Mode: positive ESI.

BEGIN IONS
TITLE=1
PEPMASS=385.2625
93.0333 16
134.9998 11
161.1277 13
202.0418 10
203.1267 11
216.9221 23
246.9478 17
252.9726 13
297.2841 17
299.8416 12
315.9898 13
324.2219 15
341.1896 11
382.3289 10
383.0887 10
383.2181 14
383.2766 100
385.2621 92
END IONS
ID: Best ion formula, uncertain: C27H33N2+. This scan alone may not settle the call. Much of the strong signal is not assigned to this ion. RT = 623 s

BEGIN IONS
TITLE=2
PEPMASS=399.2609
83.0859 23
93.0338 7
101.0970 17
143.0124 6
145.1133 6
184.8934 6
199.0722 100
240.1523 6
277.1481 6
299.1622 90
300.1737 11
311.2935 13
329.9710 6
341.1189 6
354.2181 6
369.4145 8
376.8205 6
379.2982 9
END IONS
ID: Fragments with one fitting formula: 93.0338 C6H5O+, 83.0859 C6H11+. RT = 584 s

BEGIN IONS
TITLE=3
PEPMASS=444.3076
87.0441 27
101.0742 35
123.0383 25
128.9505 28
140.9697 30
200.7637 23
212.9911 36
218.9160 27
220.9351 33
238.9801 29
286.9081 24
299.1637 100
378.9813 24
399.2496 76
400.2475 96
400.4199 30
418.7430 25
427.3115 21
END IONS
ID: Losses from the precursor: C2H7N to 399.2496. Fragments with one fitting formula: 87.0441 C4H7O2+. RT = 614 s

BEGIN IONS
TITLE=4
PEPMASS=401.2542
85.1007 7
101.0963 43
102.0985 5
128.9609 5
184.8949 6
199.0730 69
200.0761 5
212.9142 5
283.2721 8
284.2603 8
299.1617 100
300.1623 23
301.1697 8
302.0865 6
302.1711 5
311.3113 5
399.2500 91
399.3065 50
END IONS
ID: Fragments with one fitting formula: 101.0963 C6H13O+, 85.1007 C6H13+. RT = 576 s

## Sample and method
Species: Homo sapiens
MS platform: maXis
Study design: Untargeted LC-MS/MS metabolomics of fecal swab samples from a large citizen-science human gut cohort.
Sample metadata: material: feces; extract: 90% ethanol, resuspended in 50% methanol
Dataset: AmericanGut3K dataset
